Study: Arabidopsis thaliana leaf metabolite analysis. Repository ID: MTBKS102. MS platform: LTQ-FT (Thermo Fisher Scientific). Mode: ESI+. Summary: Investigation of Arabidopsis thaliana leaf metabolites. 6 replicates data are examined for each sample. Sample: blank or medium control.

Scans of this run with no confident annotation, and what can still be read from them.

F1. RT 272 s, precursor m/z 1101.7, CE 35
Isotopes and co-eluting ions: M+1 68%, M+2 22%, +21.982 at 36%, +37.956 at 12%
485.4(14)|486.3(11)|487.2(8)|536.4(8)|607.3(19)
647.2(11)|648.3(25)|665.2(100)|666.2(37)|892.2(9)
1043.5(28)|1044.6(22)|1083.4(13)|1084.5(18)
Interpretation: Tentatively Aureobasidin A, CCC(C)C1NC(=O)C2CCCN2C(=O)C(Cc2ccccc2)N(C)C(=O)C(Cc2ccccc2)NC(=O)C(C(C)C)N(C)C(=O)C(C(C)CC)OC(=O)C(C(C)(C)O)N(C)C(=O)C(CC(C)C)NC(=O)C(C(C)C)N(C)C1=O or a related isomer (C60H92N8O11, [M+H]+). A better scan would help confirm this. (p = 0.52).
Candidates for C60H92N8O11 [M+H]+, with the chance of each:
  Aureobasidin A, CCC(C)C1NC(=O)C2CCCN2C(=O)C(Cc2ccccc2)N(C)C(=O)C(Cc2ccccc2)NC(=O)C(C(C)C)N(C)C(=O)C(C(C)CC)OC(=O)C(C(C)(C)O)N(C)C(=O)C(CC(C)C)NC(=O)C(C(C)C)N(C)C1=O, p=52%
  CCC(C)C1OC(=O)C(C(C)(C)O)N(C)C(=O)C(CC(C)C)NC(=O)C(C(C)C)N(C)C(=O)C(CC(C)C)NC(=O)C2CCCN2C(=O)C(Cc2ccccc2)N(C)C(=O)C(Cc2ccccc2)NC(=O)C(C(C)C)N(C)C1=O, p=4%
  CCC(C)C1N=C(O)C2CCCN2C(=O)C(C(O)c2ccccc2)N(C)C(=O)C(Cc2ccccc2)N=C(O)C(C(C)C)N(C)C(=O)C(C(C)CC)OC(=O)C(C(C)C)N(C)C(=O)C(CC(C)C)N=C(O)C(C(C)C)N(C)C1=O, p=4%
  not listed, p=40%

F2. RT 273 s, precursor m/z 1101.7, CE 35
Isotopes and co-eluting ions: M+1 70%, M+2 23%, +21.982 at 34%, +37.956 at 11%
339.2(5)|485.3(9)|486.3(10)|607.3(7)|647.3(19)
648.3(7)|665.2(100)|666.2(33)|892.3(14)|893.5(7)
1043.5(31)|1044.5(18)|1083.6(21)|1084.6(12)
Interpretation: Tentatively Aureobasidin A, CCC(C)C1NC(=O)C2CCCN2C(=O)C(Cc2ccccc2)N(C)C(=O)C(Cc2ccccc2)NC(=O)C(C(C)C)N(C)C(=O)C(C(C)CC)OC(=O)C(C(C)(C)O)N(C)C(=O)C(CC(C)C)NC(=O)C(C(C)C)N(C)C1=O or a related isomer (C60H92N8O11, [M+H]+). (p = 0.52).
Candidates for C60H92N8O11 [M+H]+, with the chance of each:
  Aureobasidin A, CCC(C)C1NC(=O)C2CCCN2C(=O)C(Cc2ccccc2)N(C)C(=O)C(Cc2ccccc2)NC(=O)C(C(C)C)N(C)C(=O)C(C(C)CC)OC(=O)C(C(C)(C)O)N(C)C(=O)C(CC(C)C)NC(=O)C(C(C)C)N(C)C1=O, p=32%
  not listed, p=68%

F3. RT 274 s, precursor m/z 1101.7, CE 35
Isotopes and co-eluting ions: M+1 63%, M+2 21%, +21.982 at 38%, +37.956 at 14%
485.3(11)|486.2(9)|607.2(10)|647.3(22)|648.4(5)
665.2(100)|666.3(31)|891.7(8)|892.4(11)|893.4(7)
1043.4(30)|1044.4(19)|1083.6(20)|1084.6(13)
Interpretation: Tentatively Aureobasidin A, CCC(C)C1NC(=O)C2CCCN2C(=O)C(Cc2ccccc2)N(C)C(=O)C(Cc2ccccc2)NC(=O)C(C(C)C)N(C)C(=O)C(C(C)CC)OC(=O)C(C(C)(C)O)N(C)C(=O)C(CC(C)C)NC(=O)C(C(C)C)N(C)C1=O or a related isomer (C60H92N8O11, [M+H]+). A better scan would help confirm this. (p = 0.52).
Candidates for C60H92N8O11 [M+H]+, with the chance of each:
  Aureobasidin A, CCC(C)C1NC(=O)C2CCCN2C(=O)C(Cc2ccccc2)N(C)C(=O)C(Cc2ccccc2)NC(=O)C(C(C)C)N(C)C(=O)C(C(C)CC)OC(=O)C(C(C)(C)O)N(C)C(=O)C(CC(C)C)NC(=O)C(C(C)C)N(C)C1=O, p=52%
  CCC(C)C1OC(=O)C(C(C)(C)O)N(C)C(=O)C(CC(C)C)NC(=O)C(C(C)C)N(C)C(=O)C(CC(C)C)NC(=O)C2CCCN2C(=O)C(Cc2ccccc2)N(C)C(=O)C(Cc2ccccc2)NC(=O)C(C(C)C)N(C)C1=O, p=4%
  CCC(C)C1N=C(O)C2CCCN2C(=O)C(C(O)c2ccccc2)N(C)C(=O)C(Cc2ccccc2)N=C(O)C(C(C)C)N(C)C(=O)C(C(C)CC)OC(=O)C(C(C)C)N(C)C(=O)C(CC(C)C)N=C(O)C(C(C)C)N(C)C1=O, p=4%
  not listed, p=40%

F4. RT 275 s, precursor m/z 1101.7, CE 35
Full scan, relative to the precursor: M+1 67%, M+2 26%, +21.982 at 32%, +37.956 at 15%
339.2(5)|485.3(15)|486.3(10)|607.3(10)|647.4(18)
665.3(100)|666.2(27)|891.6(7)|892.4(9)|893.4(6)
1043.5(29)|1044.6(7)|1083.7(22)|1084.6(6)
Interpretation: Tentatively Aureobasidin A, CCC(C)C1NC(=O)C2CCCN2C(=O)C(Cc2ccccc2)N(C)C(=O)C(Cc2ccccc2)NC(=O)C(C(C)C)N(C)C(=O)C(C(C)CC)OC(=O)C(C(C)(C)O)N(C)C(=O)C(CC(C)C)NC(=O)C(C(C)C)N(C)C1=O or a related isomer (C60H92N8O11, [M+H]+). A better scan would help confirm this. (p = 0.52).
Candidates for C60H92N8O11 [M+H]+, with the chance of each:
  Aureobasidin A, CCC(C)C1NC(=O)C2CCCN2C(=O)C(Cc2ccccc2)N(C)C(=O)C(Cc2ccccc2)NC(=O)C(C(C)C)N(C)C(=O)C(C(C)CC)OC(=O)C(C(C)(C)O)N(C)C(=O)C(CC(C)C)NC(=O)C(C(C)C)N(C)C1=O, p=52%
  CCC(C)C1OC(=O)C(C(C)(C)O)N(C)C(=O)C(CC(C)C)NC(=O)C(C(C)C)N(C)C(=O)C(CC(C)C)NC(=O)C2CCCN2C(=O)C(Cc2ccccc2)N(C)C(=O)C(Cc2ccccc2)NC(=O)C(C(C)C)N(C)C1=O, p=4%
  CCC(C)C1N=C(O)C2CCCN2C(=O)C(C(O)c2ccccc2)N(C)C(=O)C(Cc2ccccc2)N=C(O)C(C(C)C)N(C)C(=O)C(C(C)CC)OC(=O)C(C(C)C)N(C)C(=O)C(CC(C)C)N=C(O)C(C(C)C)N(C)C1=O, p=4%
  not listed, p=40%

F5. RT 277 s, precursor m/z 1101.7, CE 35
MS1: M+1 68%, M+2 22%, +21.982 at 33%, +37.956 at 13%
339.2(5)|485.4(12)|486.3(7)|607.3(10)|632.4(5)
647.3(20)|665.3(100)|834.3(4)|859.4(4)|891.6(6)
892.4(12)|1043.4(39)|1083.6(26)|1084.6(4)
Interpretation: Tentatively Aureobasidin A, CCC(C)C1NC(=O)C2CCCN2C(=O)C(Cc2ccccc2)N(C)C(=O)C(Cc2ccccc2)NC(=O)C(C(C)C)N(C)C(=O)C(C(C)CC)OC(=O)C(C(C)(C)O)N(C)C(=O)C(CC(C)C)NC(=O)C(C(C)C)N(C)C1=O or a related isomer (C60H92N8O11, [M+H]+). A better scan would help confirm this. (p = 0.52).
Candidates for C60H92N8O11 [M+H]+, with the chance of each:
  Aureobasidin A, CCC(C)C1NC(=O)C2CCCN2C(=O)C(Cc2ccccc2)N(C)C(=O)C(Cc2ccccc2)NC(=O)C(C(C)C)N(C)C(=O)C(C(C)CC)OC(=O)C(C(C)(C)O)N(C)C(=O)C(CC(C)C)NC(=O)C(C(C)C)N(C)C1=O, p=52%
  CCC(C)C1OC(=O)C(C(C)(C)O)N(C)C(=O)C(CC(C)C)NC(=O)C(C(C)C)N(C)C(=O)C(CC(C)C)NC(=O)C2CCCN2C(=O)C(Cc2ccccc2)N(C)C(=O)C(Cc2ccccc2)NC(=O)C(C(C)C)N(C)C1=O, p=4%
  CCC(C)C1N=C(O)C2CCCN2C(=O)C(C(O)c2ccccc2)N(C)C(=O)C(Cc2ccccc2)N=C(O)C(C(C)C)N(C)C(=O)C(C(C)CC)OC(=O)C(C(C)C)N(C)C(=O)C(CC(C)C)N=C(O)C(C(C)C)N(C)C1=O, p=4%
  not listed, p=40%

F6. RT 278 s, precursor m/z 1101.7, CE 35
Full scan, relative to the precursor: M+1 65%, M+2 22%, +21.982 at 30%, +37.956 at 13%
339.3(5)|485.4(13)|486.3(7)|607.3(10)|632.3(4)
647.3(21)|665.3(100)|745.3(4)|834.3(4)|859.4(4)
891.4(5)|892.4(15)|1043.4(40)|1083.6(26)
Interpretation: Tentatively Aureobasidin A, CCC(C)C1NC(=O)C2CCCN2C(=O)C(Cc2ccccc2)N(C)C(=O)C(Cc2ccccc2)NC(=O)C(C(C)C)N(C)C(=O)C(C(C)CC)OC(=O)C(C(C)(C)O)N(C)C(=O)C(CC(C)C)NC(=O)C(C(C)C)N(C)C1=O or a related isomer (C60H92N8O11, [M+H]+). A better scan would help confirm this. (p = 0.52).
Candidates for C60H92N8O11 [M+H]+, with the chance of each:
  Aureobasidin A, CCC(C)C1NC(=O)C2CCCN2C(=O)C(Cc2ccccc2)N(C)C(=O)C(Cc2ccccc2)NC(=O)C(C(C)C)N(C)C(=O)C(C(C)CC)OC(=O)C(C(C)(C)O)N(C)C(=O)C(CC(C)C)NC(=O)C(C(C)C)N(C)C1=O, p=52%
  CCC(C)C1OC(=O)C(C(C)(C)O)N(C)C(=O)C(CC(C)C)NC(=O)C(C(C)C)N(C)C(=O)C(CC(C)C)NC(=O)C2CCCN2C(=O)C(Cc2ccccc2)N(C)C(=O)C(Cc2ccccc2)NC(=O)C(C(C)C)N(C)C1=O, p=4%
  CCC(C)C1N=C(O)C2CCCN2C(=O)C(C(O)c2ccccc2)N(C)C(=O)C(Cc2ccccc2)N=C(O)C(C(C)C)N(C)C(=O)C(C(C)CC)OC(=O)C(C(C)C)N(C)C(=O)C(CC(C)C)N=C(O)C(C(C)C)N(C)C1=O, p=4%
  not listed, p=40%

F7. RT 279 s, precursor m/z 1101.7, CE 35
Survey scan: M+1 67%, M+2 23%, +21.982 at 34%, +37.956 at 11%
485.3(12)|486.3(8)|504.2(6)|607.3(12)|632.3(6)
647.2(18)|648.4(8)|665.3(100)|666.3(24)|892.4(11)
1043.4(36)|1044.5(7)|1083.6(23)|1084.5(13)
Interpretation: Tentatively Aureobasidin A, CCC(C)C1NC(=O)C2CCCN2C(=O)C(Cc2ccccc2)N(C)C(=O)C(Cc2ccccc2)NC(=O)C(C(C)C)N(C)C(=O)C(C(C)CC)OC(=O)C(C(C)(C)O)N(C)C(=O)C(CC(C)C)NC(=O)C(C(C)C)N(C)C1=O or a related isomer (C60H92N8O11, [M+H]+). A better scan would help confirm this. (p = 0.52).
Candidates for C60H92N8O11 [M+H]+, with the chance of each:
  Aureobasidin A, CCC(C)C1NC(=O)C2CCCN2C(=O)C(Cc2ccccc2)N(C)C(=O)C(Cc2ccccc2)NC(=O)C(C(C)C)N(C)C(=O)C(C(C)CC)OC(=O)C(C(C)(C)O)N(C)C(=O)C(CC(C)C)NC(=O)C(C(C)C)N(C)C1=O, p=52%
  CCC(C)C1OC(=O)C(C(C)(C)O)N(C)C(=O)C(CC(C)C)NC(=O)C(C(C)C)N(C)C(=O)C(CC(C)C)NC(=O)C2CCCN2C(=O)C(Cc2ccccc2)N(C)C(=O)C(Cc2ccccc2)NC(=O)C(C(C)C)N(C)C1=O, p=4%
  CCC(C)C1N=C(O)C2CCCN2C(=O)C(C(O)c2ccccc2)N(C)C(=O)C(Cc2ccccc2)N=C(O)C(C(C)C)N(C)C(=O)C(C(C)CC)OC(=O)C(C(C)C)N(C)C(=O)C(CC(C)C)N=C(O)C(C(C)C)N(C)C1=O, p=4%
  not listed, p=40%

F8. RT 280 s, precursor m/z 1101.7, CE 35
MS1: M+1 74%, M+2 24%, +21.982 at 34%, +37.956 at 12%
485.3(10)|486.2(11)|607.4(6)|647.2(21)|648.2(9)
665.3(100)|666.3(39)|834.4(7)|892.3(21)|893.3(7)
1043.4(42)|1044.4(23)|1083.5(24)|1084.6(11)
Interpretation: Tentatively Aureobasidin A, CCC(C)C1NC(=O)C2CCCN2C(=O)C(Cc2ccccc2)N(C)C(=O)C(Cc2ccccc2)NC(=O)C(C(C)C)N(C)C(=O)C(C(C)CC)OC(=O)C(C(C)(C)O)N(C)C(=O)C(CC(C)C)NC(=O)C(C(C)C)N(C)C1=O or a related isomer (C60H92N8O11, [M+H]+). (p = 0.56).
Candidates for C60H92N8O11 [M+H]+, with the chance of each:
  Aureobasidin A, CCC(C)C1NC(=O)C2CCCN2C(=O)C(Cc2ccccc2)N(C)C(=O)C(Cc2ccccc2)NC(=O)C(C(C)C)N(C)C(=O)C(C(C)CC)OC(=O)C(C(C)(C)O)N(C)C(=O)C(CC(C)C)NC(=O)C(C(C)C)N(C)C1=O, p=56%
  not listed, p=44%

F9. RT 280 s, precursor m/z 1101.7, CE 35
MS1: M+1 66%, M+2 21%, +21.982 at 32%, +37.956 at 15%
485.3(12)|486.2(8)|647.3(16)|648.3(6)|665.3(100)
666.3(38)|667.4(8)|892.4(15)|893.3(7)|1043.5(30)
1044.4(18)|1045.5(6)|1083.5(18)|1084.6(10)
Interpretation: Tentatively Aureobasidin A, CCC(C)C1NC(=O)C2CCCN2C(=O)C(Cc2ccccc2)N(C)C(=O)C(Cc2ccccc2)NC(=O)C(C(C)C)N(C)C(=O)C(C(C)CC)OC(=O)C(C(C)(C)O)N(C)C(=O)C(CC(C)C)NC(=O)C(C(C)C)N(C)C1=O or a related isomer (C60H92N8O11, [M+H]+). A better scan would help confirm this. (p = 0.52).
Candidates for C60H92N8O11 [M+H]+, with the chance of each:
  Aureobasidin A, CCC(C)C1NC(=O)C2CCCN2C(=O)C(Cc2ccccc2)N(C)C(=O)C(Cc2ccccc2)NC(=O)C(C(C)C)N(C)C(=O)C(C(C)CC)OC(=O)C(C(C)(C)O)N(C)C(=O)C(CC(C)C)NC(=O)C(C(C)C)N(C)C1=O, p=52%
  CCC(C)C1OC(=O)C(C(C)(C)O)N(C)C(=O)C(CC(C)C)NC(=O)C(C(C)C)N(C)C(=O)C(CC(C)C)NC(=O)C2CCCN2C(=O)C(Cc2ccccc2)N(C)C(=O)C(Cc2ccccc2)NC(=O)C(C(C)C)N(C)C1=O, p=4%
  CCC(C)C1N=C(O)C2CCCN2C(=O)C(C(O)c2ccccc2)N(C)C(=O)C(Cc2ccccc2)N=C(O)C(C(C)C)N(C)C(=O)C(C(C)CC)OC(=O)C(C(C)C)N(C)C(=O)C(CC(C)C)N=C(O)C(C(C)C)N(C)C1=O, p=4%
  not listed, p=40%

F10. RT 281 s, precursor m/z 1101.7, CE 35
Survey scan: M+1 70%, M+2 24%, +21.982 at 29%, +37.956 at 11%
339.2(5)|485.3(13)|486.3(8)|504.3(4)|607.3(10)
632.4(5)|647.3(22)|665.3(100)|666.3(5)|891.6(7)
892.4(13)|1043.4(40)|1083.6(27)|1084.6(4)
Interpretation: Tentatively Aureobasidin A, CCC(C)C1NC(=O)C2CCCN2C(=O)C(Cc2ccccc2)N(C)C(=O)C(Cc2ccccc2)NC(=O)C(C(C)C)N(C)C(=O)C(C(C)CC)OC(=O)C(C(C)(C)O)N(C)C(=O)C(CC(C)C)NC(=O)C(C(C)C)N(C)C1=O or a related isomer (C60H92N8O11, [M+H]+). A better scan would help confirm this. (p = 0.52).
Candidates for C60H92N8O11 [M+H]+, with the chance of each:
  Aureobasidin A, CCC(C)C1NC(=O)C2CCCN2C(=O)C(Cc2ccccc2)N(C)C(=O)C(Cc2ccccc2)NC(=O)C(C(C)C)N(C)C(=O)C(C(C)CC)OC(=O)C(C(C)(C)O)N(C)C(=O)C(CC(C)C)NC(=O)C(C(C)C)N(C)C1=O, p=52%
  CCC(C)C1OC(=O)C(C(C)(C)O)N(C)C(=O)C(CC(C)C)NC(=O)C(C(C)C)N(C)C(=O)C(CC(C)C)NC(=O)C2CCCN2C(=O)C(Cc2ccccc2)N(C)C(=O)C(Cc2ccccc2)NC(=O)C(C(C)C)N(C)C1=O, p=4%
  CCC(C)C1N=C(O)C2CCCN2C(=O)C(C(O)c2ccccc2)N(C)C(=O)C(Cc2ccccc2)N=C(O)C(C(C)C)N(C)C(=O)C(C(C)CC)OC(=O)C(C(C)C)N(C)C(=O)C(CC(C)C)N=C(O)C(C(C)C)N(C)C1=O, p=4%
  not listed, p=40%

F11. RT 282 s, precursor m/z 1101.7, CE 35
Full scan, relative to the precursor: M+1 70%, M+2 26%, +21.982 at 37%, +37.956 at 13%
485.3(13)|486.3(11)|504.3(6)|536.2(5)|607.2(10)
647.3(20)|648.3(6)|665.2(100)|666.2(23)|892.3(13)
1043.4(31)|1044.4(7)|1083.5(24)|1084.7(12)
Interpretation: Tentatively Aureobasidin A, CCC(C)C1NC(=O)C2CCCN2C(=O)C(Cc2ccccc2)N(C)C(=O)C(Cc2ccccc2)NC(=O)C(C(C)C)N(C)C(=O)C(C(C)CC)OC(=O)C(C(C)(C)O)N(C)C(=O)C(CC(C)C)NC(=O)C(C(C)C)N(C)C1=O or a related isomer (C60H92N8O11, [M+H]+). A better scan would help confirm this. (p = 0.52).
Candidates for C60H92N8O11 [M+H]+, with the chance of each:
  Aureobasidin A, CCC(C)C1NC(=O)C2CCCN2C(=O)C(Cc2ccccc2)N(C)C(=O)C(Cc2ccccc2)NC(=O)C(C(C)C)N(C)C(=O)C(C(C)CC)OC(=O)C(C(C)(C)O)N(C)C(=O)C(CC(C)C)NC(=O)C(C(C)C)N(C)C1=O, p=52%
  CCC(C)C1OC(=O)C(C(C)(C)O)N(C)C(=O)C(CC(C)C)NC(=O)C(C(C)C)N(C)C(=O)C(CC(C)C)NC(=O)C2CCCN2C(=O)C(Cc2ccccc2)N(C)C(=O)C(Cc2ccccc2)NC(=O)C(C(C)C)N(C)C1=O, p=4%
  CCC(C)C1N=C(O)C2CCCN2C(=O)C(C(O)c2ccccc2)N(C)C(=O)C(Cc2ccccc2)N=C(O)C(C(C)C)N(C)C(=O)C(C(C)CC)OC(=O)C(C(C)C)N(C)C(=O)C(CC(C)C)N=C(O)C(C(C)C)N(C)C1=O, p=4%
  not listed, p=40%

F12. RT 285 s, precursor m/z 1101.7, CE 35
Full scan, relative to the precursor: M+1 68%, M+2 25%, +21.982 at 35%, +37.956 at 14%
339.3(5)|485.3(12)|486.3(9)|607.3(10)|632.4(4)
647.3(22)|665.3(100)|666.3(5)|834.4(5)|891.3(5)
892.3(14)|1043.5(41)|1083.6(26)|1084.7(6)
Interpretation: Tentatively Aureobasidin A, CCC(C)C1NC(=O)C2CCCN2C(=O)C(Cc2ccccc2)N(C)C(=O)C(Cc2ccccc2)NC(=O)C(C(C)C)N(C)C(=O)C(C(C)CC)OC(=O)C(C(C)(C)O)N(C)C(=O)C(CC(C)C)NC(=O)C(C(C)C)N(C)C1=O or a related isomer (C60H92N8O11, [M+H]+). (p = 0.62).
Candidates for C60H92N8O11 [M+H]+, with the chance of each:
  Aureobasidin A, CCC(C)C1NC(=O)C2CCCN2C(=O)C(Cc2ccccc2)N(C)C(=O)C(Cc2ccccc2)NC(=O)C(C(C)C)N(C)C(=O)C(C(C)CC)OC(=O)C(C(C)(C)O)N(C)C(=O)C(CC(C)C)NC(=O)C(C(C)C)N(C)C1=O, p=62%
  not listed, p=38%

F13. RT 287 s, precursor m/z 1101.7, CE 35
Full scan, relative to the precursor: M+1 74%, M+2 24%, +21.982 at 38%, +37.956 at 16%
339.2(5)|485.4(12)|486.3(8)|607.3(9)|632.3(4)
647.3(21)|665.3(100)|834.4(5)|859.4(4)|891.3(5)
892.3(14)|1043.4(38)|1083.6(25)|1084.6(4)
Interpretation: Tentatively Aureobasidin A, CCC(C)C1NC(=O)C2CCCN2C(=O)C(Cc2ccccc2)N(C)C(=O)C(Cc2ccccc2)NC(=O)C(C(C)C)N(C)C(=O)C(C(C)CC)OC(=O)C(C(C)(C)O)N(C)C(=O)C(CC(C)C)NC(=O)C(C(C)C)N(C)C1=O or a related isomer (C60H92N8O11, [M+H]+). (p = 0.56)

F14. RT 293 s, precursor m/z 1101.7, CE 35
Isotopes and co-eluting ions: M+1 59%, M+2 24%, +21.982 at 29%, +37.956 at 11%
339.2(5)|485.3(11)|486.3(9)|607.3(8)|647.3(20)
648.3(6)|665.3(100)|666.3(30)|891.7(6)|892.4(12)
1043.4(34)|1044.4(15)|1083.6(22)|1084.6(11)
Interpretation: Tentatively Aureobasidin A, CCC(C)C1NC(=O)C2CCCN2C(=O)C(Cc2ccccc2)N(C)C(=O)C(Cc2ccccc2)NC(=O)C(C(C)C)N(C)C(=O)C(C(C)CC)OC(=O)C(C(C)(C)O)N(C)C(=O)C(CC(C)C)NC(=O)C(C(C)C)N(C)C1=O or a related isomer (C60H92N8O11, [M+H]+). (p = 0.53).
Candidates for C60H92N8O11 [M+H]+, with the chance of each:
  Aureobasidin A, CCC(C)C1NC(=O)C2CCCN2C(=O)C(Cc2ccccc2)N(C)C(=O)C(Cc2ccccc2)NC(=O)C(C(C)C)N(C)C(=O)C(C(C)CC)OC(=O)C(C(C)(C)O)N(C)C(=O)C(CC(C)C)NC(=O)C(C(C)C)N(C)C1=O, p=53%
  not listed, p=47%

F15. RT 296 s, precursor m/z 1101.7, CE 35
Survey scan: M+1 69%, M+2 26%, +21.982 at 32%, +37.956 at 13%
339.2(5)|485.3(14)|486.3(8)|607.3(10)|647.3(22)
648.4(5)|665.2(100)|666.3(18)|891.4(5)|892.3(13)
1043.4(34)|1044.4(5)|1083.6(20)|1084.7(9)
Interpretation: Tentatively Aureobasidin A, CCC(C)C1NC(=O)C2CCCN2C(=O)C(Cc2ccccc2)N(C)C(=O)C(Cc2ccccc2)NC(=O)C(C(C)C)N(C)C(=O)C(C(C)CC)OC(=O)C(C(C)(C)O)N(C)C(=O)C(CC(C)C)NC(=O)C(C(C)C)N(C)C1=O or a related isomer (C60H92N8O11, [M+H]+). (p = 0.62).
Candidates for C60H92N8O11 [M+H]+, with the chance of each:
  Aureobasidin A, CCC(C)C1NC(=O)C2CCCN2C(=O)C(Cc2ccccc2)N(C)C(=O)C(Cc2ccccc2)NC(=O)C(C(C)C)N(C)C(=O)C(C(C)CC)OC(=O)C(C(C)(C)O)N(C)C(=O)C(CC(C)C)NC(=O)C(C(C)C)N(C)C1=O, p=62%
  not listed, p=38%

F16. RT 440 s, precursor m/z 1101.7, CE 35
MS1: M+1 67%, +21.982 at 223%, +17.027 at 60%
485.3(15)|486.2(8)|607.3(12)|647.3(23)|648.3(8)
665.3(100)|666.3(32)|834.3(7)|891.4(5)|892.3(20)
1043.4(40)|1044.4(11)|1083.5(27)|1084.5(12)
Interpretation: Tentatively Aureobasidin A, CCC(C)C1NC(=O)C2CCCN2C(=O)C(Cc2ccccc2)N(C)C(=O)C(Cc2ccccc2)NC(=O)C(C(C)C)N(C)C(=O)C(C(C)CC)OC(=O)C(C(C)(C)O)N(C)C(=O)C(CC(C)C)NC(=O)C(C(C)C)N(C)C1=O or a related isomer (C60H92N8O11, [M+H]+). (p = 0.57).
Candidates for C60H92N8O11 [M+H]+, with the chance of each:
  Aureobasidin A, CCC(C)C1NC(=O)C2CCCN2C(=O)C(Cc2ccccc2)N(C)C(=O)C(Cc2ccccc2)NC(=O)C(C(C)C)N(C)C(=O)C(C(C)CC)OC(=O)C(C(C)(C)O)N(C)C(=O)C(CC(C)C)NC(=O)C(C(C)C)N(C)C1=O, p=57%
  not listed, p=43%

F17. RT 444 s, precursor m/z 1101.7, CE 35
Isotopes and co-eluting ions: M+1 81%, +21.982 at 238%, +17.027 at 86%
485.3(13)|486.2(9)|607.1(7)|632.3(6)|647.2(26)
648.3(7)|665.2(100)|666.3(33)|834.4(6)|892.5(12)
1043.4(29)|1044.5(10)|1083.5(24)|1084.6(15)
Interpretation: Tentatively Aureobasidin A, CCC(C)C1NC(=O)C2CCCN2C(=O)C(Cc2ccccc2)N(C)C(=O)C(Cc2ccccc2)NC(=O)C(C(C)C)N(C)C(=O)C(C(C)CC)OC(=O)C(C(C)(C)O)N(C)C(=O)C(CC(C)C)NC(=O)C(C(C)C)N(C)C1=O or a related isomer (C60H92N8O11, [M+H]+). (p = 0.56).
Candidates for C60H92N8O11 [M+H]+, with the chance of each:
  Aureobasidin A, CCC(C)C1NC(=O)C2CCCN2C(=O)C(Cc2ccccc2)N(C)C(=O)C(Cc2ccccc2)NC(=O)C(C(C)C)N(C)C(=O)C(C(C)CC)OC(=O)C(C(C)(C)O)N(C)C(=O)C(CC(C)C)NC(=O)C(C(C)C)N(C)C1=O, p=56%
  not listed, p=44%

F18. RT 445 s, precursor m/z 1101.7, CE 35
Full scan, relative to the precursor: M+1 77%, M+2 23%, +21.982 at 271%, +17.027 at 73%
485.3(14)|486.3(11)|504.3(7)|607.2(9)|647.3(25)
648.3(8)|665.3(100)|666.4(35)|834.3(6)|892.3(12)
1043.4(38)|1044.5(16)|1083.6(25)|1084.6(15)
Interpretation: Tentatively Aureobasidin A, CCC(C)C1NC(=O)C2CCCN2C(=O)C(Cc2ccccc2)N(C)C(=O)C(Cc2ccccc2)NC(=O)C(C(C)C)N(C)C(=O)C(C(C)CC)OC(=O)C(C(C)(C)O)N(C)C(=O)C(CC(C)C)NC(=O)C(C(C)C)N(C)C1=O or a related isomer (C60H92N8O11, [M+H]+). (p = 0.56)

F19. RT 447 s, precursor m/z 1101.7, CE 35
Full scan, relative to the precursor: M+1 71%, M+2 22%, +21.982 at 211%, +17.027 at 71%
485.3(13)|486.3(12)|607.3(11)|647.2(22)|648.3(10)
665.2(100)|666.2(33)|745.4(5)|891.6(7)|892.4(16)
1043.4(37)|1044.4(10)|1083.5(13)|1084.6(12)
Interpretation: Tentatively Aureobasidin A, CCC(C)C1NC(=O)C2CCCN2C(=O)C(Cc2ccccc2)N(C)C(=O)C(Cc2ccccc2)NC(=O)C(C(C)C)N(C)C(=O)C(C(C)CC)OC(=O)C(C(C)(C)O)N(C)C(=O)C(CC(C)C)NC(=O)C(C(C)C)N(C)C1=O or a related isomer (C60H92N8O11, [M+H]+). (p = 0.57)

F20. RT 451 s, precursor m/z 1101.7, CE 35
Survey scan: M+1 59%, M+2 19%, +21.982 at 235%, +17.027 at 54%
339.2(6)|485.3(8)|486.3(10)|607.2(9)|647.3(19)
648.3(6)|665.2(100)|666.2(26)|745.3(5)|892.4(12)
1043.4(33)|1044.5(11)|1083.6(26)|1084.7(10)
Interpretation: Tentatively Aureobasidin A, CCC(C)C1NC(=O)C2CCCN2C(=O)C(Cc2ccccc2)N(C)C(=O)C(Cc2ccccc2)NC(=O)C(C(C)C)N(C)C(=O)C(C(C)CC)OC(=O)C(C(C)(C)O)N(C)C(=O)C(CC(C)C)NC(=O)C(C(C)C)N(C)C1=O or a related isomer (C60H92N8O11, [M+H]+). (p = 0.56).
Candidates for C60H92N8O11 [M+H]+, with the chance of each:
  Aureobasidin A, CCC(C)C1NC(=O)C2CCCN2C(=O)C(Cc2ccccc2)N(C)C(=O)C(Cc2ccccc2)NC(=O)C(C(C)C)N(C)C(=O)C(C(C)CC)OC(=O)C(C(C)(C)O)N(C)C(=O)C(CC(C)C)NC(=O)C(C(C)C)N(C)C1=O, p=56%
  not listed, p=44%

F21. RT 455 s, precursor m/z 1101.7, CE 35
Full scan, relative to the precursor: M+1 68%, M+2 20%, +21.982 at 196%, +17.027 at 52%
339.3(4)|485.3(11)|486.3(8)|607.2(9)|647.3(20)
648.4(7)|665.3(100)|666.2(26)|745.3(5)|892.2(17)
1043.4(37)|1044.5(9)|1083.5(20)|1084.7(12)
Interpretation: Tentatively Aureobasidin A, CCC(C)C1NC(=O)C2CCCN2C(=O)C(Cc2ccccc2)N(C)C(=O)C(Cc2ccccc2)NC(=O)C(C(C)C)N(C)C(=O)C(C(C)CC)OC(=O)C(C(C)(C)O)N(C)C(=O)C(CC(C)C)NC(=O)C(C(C)C)N(C)C1=O or a related isomer (C60H92N8O11, [M+H]+). (p = 0.56).
Candidates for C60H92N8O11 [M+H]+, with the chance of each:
  Aureobasidin A, CCC(C)C1NC(=O)C2CCCN2C(=O)C(Cc2ccccc2)N(C)C(=O)C(Cc2ccccc2)NC(=O)C(C(C)C)N(C)C(=O)C(C(C)CC)OC(=O)C(C(C)(C)O)N(C)C(=O)C(CC(C)C)NC(=O)C(C(C)C)N(C)C1=O, p=56%
  not listed, p=44%

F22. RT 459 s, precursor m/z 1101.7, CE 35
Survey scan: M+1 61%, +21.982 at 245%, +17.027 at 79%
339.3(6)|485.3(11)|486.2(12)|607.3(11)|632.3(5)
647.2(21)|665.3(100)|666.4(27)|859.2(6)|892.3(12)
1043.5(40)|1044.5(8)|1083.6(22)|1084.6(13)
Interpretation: Tentatively Aureobasidin A, CCC(C)C1NC(=O)C2CCCN2C(=O)C(Cc2ccccc2)N(C)C(=O)C(Cc2ccccc2)NC(=O)C(C(C)C)N(C)C(=O)C(C(C)CC)OC(=O)C(C(C)(C)O)N(C)C(=O)C(CC(C)C)NC(=O)C(C(C)C)N(C)C1=O or a related isomer (C60H92N8O11, [M+H]+). (p = 0.56)

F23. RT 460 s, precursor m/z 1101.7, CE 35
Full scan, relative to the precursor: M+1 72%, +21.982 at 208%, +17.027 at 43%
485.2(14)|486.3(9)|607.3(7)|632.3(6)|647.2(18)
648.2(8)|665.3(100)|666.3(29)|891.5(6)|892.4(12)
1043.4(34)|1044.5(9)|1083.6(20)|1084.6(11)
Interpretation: Tentatively Aureobasidin A, CCC(C)C1NC(=O)C2CCCN2C(=O)C(Cc2ccccc2)N(C)C(=O)C(Cc2ccccc2)NC(=O)C(C(C)C)N(C)C(=O)C(C(C)CC)OC(=O)C(C(C)(C)O)N(C)C(=O)C(CC(C)C)NC(=O)C(C(C)C)N(C)C1=O or a related isomer (C60H92N8O11, [M+H]+). (p = 0.56)

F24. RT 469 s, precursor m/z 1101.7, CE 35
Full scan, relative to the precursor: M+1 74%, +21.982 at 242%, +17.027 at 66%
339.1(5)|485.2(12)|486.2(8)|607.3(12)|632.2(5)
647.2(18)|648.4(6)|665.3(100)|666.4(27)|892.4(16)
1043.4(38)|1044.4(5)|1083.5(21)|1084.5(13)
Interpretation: Tentatively Aureobasidin A, CCC(C)C1NC(=O)C2CCCN2C(=O)C(Cc2ccccc2)N(C)C(=O)C(Cc2ccccc2)NC(=O)C(C(C)C)N(C)C(=O)C(C(C)CC)OC(=O)C(C(C)(C)O)N(C)C(=O)C(CC(C)C)NC(=O)C(C(C)C)N(C)C1=O or a related isomer (C60H92N8O11, [M+H]+). (p = 0.56).
Candidates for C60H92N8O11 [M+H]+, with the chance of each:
  Aureobasidin A, CCC(C)C1NC(=O)C2CCCN2C(=O)C(Cc2ccccc2)N(C)C(=O)C(Cc2ccccc2)NC(=O)C(C(C)C)N(C)C(=O)C(C(C)CC)OC(=O)C(C(C)(C)O)N(C)C(=O)C(CC(C)C)NC(=O)C(C(C)C)N(C)C1=O, p=56%
  not listed, p=44%

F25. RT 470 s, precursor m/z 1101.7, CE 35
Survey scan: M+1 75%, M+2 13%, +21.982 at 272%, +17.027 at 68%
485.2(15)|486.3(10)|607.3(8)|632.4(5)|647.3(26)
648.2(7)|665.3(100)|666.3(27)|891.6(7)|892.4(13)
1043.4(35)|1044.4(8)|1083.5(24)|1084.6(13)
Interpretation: Tentatively Aureobasidin A, CCC(C)C1NC(=O)C2CCCN2C(=O)C(Cc2ccccc2)N(C)C(=O)C(Cc2ccccc2)NC(=O)C(C(C)C)N(C)C(=O)C(C(C)CC)OC(=O)C(C(C)(C)O)N(C)C(=O)C(CC(C)C)NC(=O)C(C(C)C)N(C)C1=O or a related isomer (C60H92N8O11, [M+H]+). (p = 0.56).
Candidates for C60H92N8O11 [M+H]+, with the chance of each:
  Aureobasidin A, CCC(C)C1NC(=O)C2CCCN2C(=O)C(Cc2ccccc2)N(C)C(=O)C(Cc2ccccc2)NC(=O)C(C(C)C)N(C)C(=O)C(C(C)CC)OC(=O)C(C(C)(C)O)N(C)C(=O)C(CC(C)C)NC(=O)C(C(C)C)N(C)C1=O, p=56%
  not listed, p=44%

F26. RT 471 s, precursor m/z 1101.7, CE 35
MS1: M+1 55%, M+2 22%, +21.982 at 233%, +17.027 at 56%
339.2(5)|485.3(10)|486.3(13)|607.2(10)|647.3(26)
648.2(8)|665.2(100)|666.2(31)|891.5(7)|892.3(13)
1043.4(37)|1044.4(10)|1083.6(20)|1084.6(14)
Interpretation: Tentatively Aureobasidin A, CCC(C)C1NC(=O)C2CCCN2C(=O)C(Cc2ccccc2)N(C)C(=O)C(Cc2ccccc2)NC(=O)C(C(C)C)N(C)C(=O)C(C(C)CC)OC(=O)C(C(C)(C)O)N(C)C(=O)C(CC(C)C)NC(=O)C(C(C)C)N(C)C1=O or a related isomer (C60H92N8O11, [M+H]+). (p = 0.56).
Candidates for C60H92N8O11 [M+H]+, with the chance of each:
  Aureobasidin A, CCC(C)C1NC(=O)C2CCCN2C(=O)C(Cc2ccccc2)N(C)C(=O)C(Cc2ccccc2)NC(=O)C(C(C)C)N(C)C(=O)C(C(C)CC)OC(=O)C(C(C)(C)O)N(C)C(=O)C(CC(C)C)NC(=O)C(C(C)C)N(C)C1=O, p=56%
  not listed, p=44%

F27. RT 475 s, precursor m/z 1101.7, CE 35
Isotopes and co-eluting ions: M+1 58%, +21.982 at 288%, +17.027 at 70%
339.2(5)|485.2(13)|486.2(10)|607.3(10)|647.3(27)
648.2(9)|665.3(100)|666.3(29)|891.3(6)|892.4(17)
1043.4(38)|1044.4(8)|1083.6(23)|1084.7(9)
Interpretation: Tentatively Aureobasidin A, CCC(C)C1NC(=O)C2CCCN2C(=O)C(Cc2ccccc2)N(C)C(=O)C(Cc2ccccc2)NC(=O)C(C(C)C)N(C)C(=O)C(C(C)CC)OC(=O)C(C(C)(C)O)N(C)C(=O)C(CC(C)C)NC(=O)C(C(C)C)N(C)C1=O or a related isomer (C60H92N8O11, [M+H]+). (p = 0.52).
Candidates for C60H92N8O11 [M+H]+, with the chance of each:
  Aureobasidin A, CCC(C)C1NC(=O)C2CCCN2C(=O)C(Cc2ccccc2)N(C)C(=O)C(Cc2ccccc2)NC(=O)C(C(C)C)N(C)C(=O)C(C(C)CC)OC(=O)C(C(C)(C)O)N(C)C(=O)C(CC(C)C)NC(=O)C(C(C)C)N(C)C1=O, p=32%
  not listed, p=68%

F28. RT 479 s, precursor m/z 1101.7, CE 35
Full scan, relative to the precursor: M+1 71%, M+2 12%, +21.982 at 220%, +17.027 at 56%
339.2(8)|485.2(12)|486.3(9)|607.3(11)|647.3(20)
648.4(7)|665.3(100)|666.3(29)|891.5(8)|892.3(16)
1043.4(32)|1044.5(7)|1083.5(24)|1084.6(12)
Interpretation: Tentatively Aureobasidin A, CCC(C)C1NC(=O)C2CCCN2C(=O)C(Cc2ccccc2)N(C)C(=O)C(Cc2ccccc2)NC(=O)C(C(C)C)N(C)C(=O)C(C(C)CC)OC(=O)C(C(C)(C)O)N(C)C(=O)C(CC(C)C)NC(=O)C(C(C)C)N(C)C1=O or a related isomer (C60H92N8O11, [M+H]+). (p = 0.56).
Candidates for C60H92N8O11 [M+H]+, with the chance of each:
  Aureobasidin A, CCC(C)C1NC(=O)C2CCCN2C(=O)C(Cc2ccccc2)N(C)C(=O)C(Cc2ccccc2)NC(=O)C(C(C)C)N(C)C(=O)C(C(C)CC)OC(=O)C(C(C)(C)O)N(C)C(=O)C(CC(C)C)NC(=O)C(C(C)C)N(C)C1=O, p=56%
  not listed, p=44%

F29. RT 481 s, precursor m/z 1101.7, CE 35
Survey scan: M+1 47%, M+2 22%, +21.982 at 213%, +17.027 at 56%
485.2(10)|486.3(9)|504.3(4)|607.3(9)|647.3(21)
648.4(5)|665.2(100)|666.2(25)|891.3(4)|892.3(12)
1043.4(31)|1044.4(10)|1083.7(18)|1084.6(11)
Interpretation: Tentatively Aureobasidin A, CCC(C)C1NC(=O)C2CCCN2C(=O)C(Cc2ccccc2)N(C)C(=O)C(Cc2ccccc2)NC(=O)C(C(C)C)N(C)C(=O)C(C(C)CC)OC(=O)C(C(C)(C)O)N(C)C(=O)C(CC(C)C)NC(=O)C(C(C)C)N(C)C1=O or a related isomer (C60H92N8O11, [M+H]+). (p = 0.56).
Candidates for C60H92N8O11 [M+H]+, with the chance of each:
  Aureobasidin A, CCC(C)C1NC(=O)C2CCCN2C(=O)C(Cc2ccccc2)N(C)C(=O)C(Cc2ccccc2)NC(=O)C(C(C)C)N(C)C(=O)C(C(C)CC)OC(=O)C(C(C)(C)O)N(C)C(=O)C(CC(C)C)NC(=O)C(C(C)C)N(C)C1=O, p=56%
  not listed, p=44%
